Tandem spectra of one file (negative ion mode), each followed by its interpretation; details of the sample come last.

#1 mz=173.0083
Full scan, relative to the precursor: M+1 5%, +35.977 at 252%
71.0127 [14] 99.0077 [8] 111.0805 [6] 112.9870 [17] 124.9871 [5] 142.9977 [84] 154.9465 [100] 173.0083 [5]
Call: Ion formula C6H5O6-; adduct and structure open. Class: Lactones. (p = 1.00). It comes off at 8.1 min. Collision energy 30.

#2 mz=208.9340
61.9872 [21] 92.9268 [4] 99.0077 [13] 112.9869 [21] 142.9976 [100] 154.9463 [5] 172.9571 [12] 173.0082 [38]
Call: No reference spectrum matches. No formula scored well. Neutral losses: HCl to 172.9571. It comes off at 8.1 min. Collision energy 30.

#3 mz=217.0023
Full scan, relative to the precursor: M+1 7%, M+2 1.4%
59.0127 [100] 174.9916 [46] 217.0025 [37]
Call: Likely formula C3H8O6S ([M+HCOO]-, ion C4H9O8S-). This ion alone may not settle the call. (p = 0.83). It comes off at 8.1 min. Collision energy 30.

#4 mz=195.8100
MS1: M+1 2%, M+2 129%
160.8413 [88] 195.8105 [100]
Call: Reads as inorganic or metal-containing ion. This scan alone may not settle the call. (p = 0.78). It comes off at 8.1 min. Collision energy 30.

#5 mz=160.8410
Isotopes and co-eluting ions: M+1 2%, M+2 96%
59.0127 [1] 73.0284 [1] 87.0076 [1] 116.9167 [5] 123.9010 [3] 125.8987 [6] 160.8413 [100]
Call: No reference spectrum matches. No formula scored well. It comes off at 8.1 min. Collision energy 30.

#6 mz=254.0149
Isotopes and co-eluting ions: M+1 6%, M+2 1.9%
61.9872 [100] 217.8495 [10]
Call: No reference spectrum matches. Formula candidates: C7H12NO5S2- (67% of fragment height). It comes off at 8.1 min. Collision energy 30.

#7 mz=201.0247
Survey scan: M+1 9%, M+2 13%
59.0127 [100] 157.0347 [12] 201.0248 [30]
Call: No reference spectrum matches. No formula scored well. Neutral losses: CO2 to 157.0347. It comes off at 8.1 min. Collision energy 30.

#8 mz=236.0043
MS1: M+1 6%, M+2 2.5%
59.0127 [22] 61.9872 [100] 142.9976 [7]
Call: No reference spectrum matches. Formula candidates: C6H6NO9- (86% of fragment height); C7H10NO4S2- (86% of fragment height). It comes off at 8.1 min. Collision energy 30.

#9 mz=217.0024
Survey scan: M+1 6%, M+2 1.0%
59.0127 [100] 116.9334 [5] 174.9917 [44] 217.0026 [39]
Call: Likely formula C3H8O6S ([M+HCOO]-, ion C4H9O8S-). This ion alone may not settle the call. (p = 0.83). It comes off at 8.1 min. Collision energy 30.

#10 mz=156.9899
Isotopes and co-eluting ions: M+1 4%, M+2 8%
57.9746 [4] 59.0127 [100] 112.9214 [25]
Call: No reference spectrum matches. No formula scored well. Neutral losses: H3PO4 to 59.0127. It comes off at 8.1 min. Collision energy 30.

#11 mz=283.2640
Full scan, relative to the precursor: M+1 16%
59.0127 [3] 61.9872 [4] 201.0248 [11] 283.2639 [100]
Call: Ion formula C18H35O2-; adduct and structure open. It comes off at 8.1 min. Collision energy 30.

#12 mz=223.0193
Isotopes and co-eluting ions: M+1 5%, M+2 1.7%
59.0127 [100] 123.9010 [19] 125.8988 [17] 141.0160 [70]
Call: Probably not a sample metabolite as such: salt cluster ion, C6H9O6Na2-. (p = 0.97). It comes off at 8.1 min. Collision energy 30.

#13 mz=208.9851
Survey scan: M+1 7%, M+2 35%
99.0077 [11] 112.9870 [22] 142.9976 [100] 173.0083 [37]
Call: [M+Cl]- of C6H6O6, probably Dehydroascorbic acid, O=C1OC(C(O)CO)C(=O)C1=O. (p = 0.80). It comes off at 8.2 min. Collision energy 30.
Candidates for C6H6O6 [M+Cl]-, with the chance of each: Dehydroascorbic acid, O=C1OC(C(O)CO)C(=O)C1=O 80%; none of these 20%

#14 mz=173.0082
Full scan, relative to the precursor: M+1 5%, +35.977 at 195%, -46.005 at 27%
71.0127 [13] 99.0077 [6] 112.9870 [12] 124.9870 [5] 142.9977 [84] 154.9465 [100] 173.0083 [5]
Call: Ion formula C6H5O6-; adduct and structure open. Class: Lactones. (p = 1.00). It comes off at 8.2 min. Collision energy 30.

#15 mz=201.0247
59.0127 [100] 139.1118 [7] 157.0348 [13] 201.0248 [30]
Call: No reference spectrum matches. No formula scored well. Neutral losses: CO2 to 157.0348. It comes off at 8.2 min. Collision energy 30.

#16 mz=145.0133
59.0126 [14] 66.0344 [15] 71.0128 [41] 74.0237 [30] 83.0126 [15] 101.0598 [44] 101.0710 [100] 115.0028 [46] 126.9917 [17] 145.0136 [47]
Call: Tentative composition C5H5O5-. The spectrum may be mixed. It comes off at 8.2 min. Collision energy 30.

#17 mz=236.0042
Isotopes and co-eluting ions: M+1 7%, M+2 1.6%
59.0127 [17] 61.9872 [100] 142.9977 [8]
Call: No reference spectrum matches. Formula candidates: C6H6NO9- (87% of fragment height); C7H10NO4S2- (87% of fragment height). It comes off at 8.2 min. Collision energy 30.

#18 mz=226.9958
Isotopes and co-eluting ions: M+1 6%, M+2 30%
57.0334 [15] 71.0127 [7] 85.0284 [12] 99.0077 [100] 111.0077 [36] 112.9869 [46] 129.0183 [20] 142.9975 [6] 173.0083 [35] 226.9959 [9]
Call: Likely formula C6H9ClO7 ([M-H]-, ion C6H8ClO7-). (p = 0.81). It comes off at 8.2 min. Collision energy 30.
Candidates, with the chance of each: O=C1OC(C(O)CO)C2(O)OC12O as [M+Cl]- 8%; 5-[(1S)-1,2-dihydroxyethyl]-4-hydroperoxyoxolane-2,3-dione, O=C1OC(C(O)CO)C(OO)C1=O as [M+Cl]- 7%; 5-[(1S)-1,2-dihydroxyethyl]-3,3-dihydroxyoxolane-2,4-dione, O=C1OC(C(O)CO)C(=O)C1(O)O as [M+Cl]- 6%; O=C(O)C(O)C(O)C(Cl)C(O)C(=O)O as [M-H]- (in silico) 4%; none of these 75%

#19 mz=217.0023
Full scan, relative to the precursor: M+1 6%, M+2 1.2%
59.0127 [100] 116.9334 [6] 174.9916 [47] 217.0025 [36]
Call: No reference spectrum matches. Formula candidates: C4H11O6P2- (71% of fragment height); C5H5N4O4S- (76% of fragment height). Neutral losses: C2H2O to 174.9916. It comes off at 8.2 min. Collision energy 30.

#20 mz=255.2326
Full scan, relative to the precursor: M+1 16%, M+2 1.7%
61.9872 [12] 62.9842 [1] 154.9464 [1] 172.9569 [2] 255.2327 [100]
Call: Ion formula C16H31O2-; adduct and structure open. It comes off at 8.2 min. Collision energy 30.

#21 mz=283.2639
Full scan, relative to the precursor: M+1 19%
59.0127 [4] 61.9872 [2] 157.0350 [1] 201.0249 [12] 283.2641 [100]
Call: Ion formula C18H35O2-; adduct and structure open. It comes off at 8.2 min. Collision energy 30.

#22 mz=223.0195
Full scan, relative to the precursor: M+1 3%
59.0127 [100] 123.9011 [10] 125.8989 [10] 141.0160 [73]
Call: Probably not a sample metabolite as such: salt cluster ion, C6H9O6Na2-. (p = 0.97). It comes off at 8.2 min. Collision energy 30.

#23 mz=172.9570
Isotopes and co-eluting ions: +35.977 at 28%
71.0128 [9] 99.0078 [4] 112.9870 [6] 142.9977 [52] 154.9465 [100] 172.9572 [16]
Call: Reads as inorganic or metal-containing ion. (p = 0.80). It comes off at 8.2 min. Collision energy 30.

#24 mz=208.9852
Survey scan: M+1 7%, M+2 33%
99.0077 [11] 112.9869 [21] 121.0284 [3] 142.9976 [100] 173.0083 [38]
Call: [M+Cl]- of C6H6O6, probably Dehydroascorbic acid, O=C1OC(C(O)CO)C(=O)C1=O. (p = 0.80). It comes off at 8.2 min. Collision energy 30.
Candidates for C6H6O6 [M+Cl]-, with the chance of each: Dehydroascorbic acid, O=C1OC(C(O)CO)C(=O)C1=O 80%; none of these 20%

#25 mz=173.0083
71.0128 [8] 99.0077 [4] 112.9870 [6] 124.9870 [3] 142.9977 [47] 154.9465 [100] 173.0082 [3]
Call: Ion formula C6H5O6-; adduct and structure open. Much of the strong signal is not assigned to this ion. The spectrum may be mixed. It comes off at 8.2 min. Collision energy 30.

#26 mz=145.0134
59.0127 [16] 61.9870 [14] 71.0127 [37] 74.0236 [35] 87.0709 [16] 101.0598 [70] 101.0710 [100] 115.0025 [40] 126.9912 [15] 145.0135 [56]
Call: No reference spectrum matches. No formula scored well. Neutral losses: CH2O to 115.0025, C2H2O3 to 71.0127. The spectrum may be mixed. It comes off at 8.2 min. Collision energy 30.

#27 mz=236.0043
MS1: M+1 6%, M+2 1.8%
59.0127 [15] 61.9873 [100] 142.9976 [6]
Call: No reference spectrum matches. Formula candidates: C6H6NO9- (80% of fragment height); C7H10NO4S2- (80% of fragment height). It comes off at 8.2 min. Collision energy 30.

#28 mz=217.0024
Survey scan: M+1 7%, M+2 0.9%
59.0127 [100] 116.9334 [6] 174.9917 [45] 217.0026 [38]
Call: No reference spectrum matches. Formula candidates: C4H11O6P2- (79% of fragment height). Neutral losses: C2H2O to 174.9917. It comes off at 8.2 min. Collision energy 30.

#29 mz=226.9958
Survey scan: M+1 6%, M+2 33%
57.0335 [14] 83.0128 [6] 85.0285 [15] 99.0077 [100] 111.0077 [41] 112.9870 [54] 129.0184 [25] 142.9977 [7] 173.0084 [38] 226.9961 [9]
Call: Likely formula C6H9ClO7 ([M-H]-, ion C6H8ClO7-). (p = 0.81). It comes off at 8.2 min. Collision energy 30.
Candidates, with the chance of each: O=C1OC(C(O)CO)C2(O)OC12O as [M+Cl]- 8%; 5-[(1S)-1,2-dihydroxyethyl]-4-hydroperoxyoxolane-2,3-dione, O=C1OC(C(O)CO)C(OO)C1=O as [M+Cl]- 7%; 5-[(1S)-1,2-dihydroxyethyl]-3,3-dihydroxyoxolane-2,4-dione, O=C1OC(C(O)CO)C(=O)C1(O)O as [M+Cl]- 6%; O=C(O)C(O)C(O)C(Cl)C(O)C(=O)O as [M-H]- (in silico) 4%; none of these 75%

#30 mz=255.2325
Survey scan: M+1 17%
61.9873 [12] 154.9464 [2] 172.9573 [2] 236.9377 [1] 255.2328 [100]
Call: Ion formula C16H31O2-; adduct and structure open. It comes off at 8.3 min. Collision energy 30.

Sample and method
Sample origin: Mus musculus
MS platform: Thermo Q Exactive HF-X Orbitrap
Preparation in this study: Liver cryo-homogenized, 30 mg extracted with acetonitrile/methanol/water (4/4/2), dried; HILIC (ZIC-HILIC) LC-MS on Q Exactive HF-X, positive and negative modes.
This injection: extract: acetonitrile/methanol/water 4/4/2; genotype: wild type; treatment: fed (control); material: Liver; method: HILIC negative mode
Data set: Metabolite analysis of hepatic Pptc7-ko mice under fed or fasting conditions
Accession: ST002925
